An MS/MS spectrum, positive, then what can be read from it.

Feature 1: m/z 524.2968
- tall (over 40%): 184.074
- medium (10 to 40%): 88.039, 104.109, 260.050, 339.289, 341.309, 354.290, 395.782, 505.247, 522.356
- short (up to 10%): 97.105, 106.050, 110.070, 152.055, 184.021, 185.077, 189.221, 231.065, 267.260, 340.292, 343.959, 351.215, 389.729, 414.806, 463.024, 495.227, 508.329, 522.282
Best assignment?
Fragments with one fitting formula: 106.050 C3H8NO3+, 88.039 C3H6NO2+. Formula: undetermined. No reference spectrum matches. tR 5.6 min.

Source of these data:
Acquired on: impact
Method: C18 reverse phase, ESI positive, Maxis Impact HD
Run type: standard
Data set: Malawi Legume Study
Tags: Stool, metabolomics
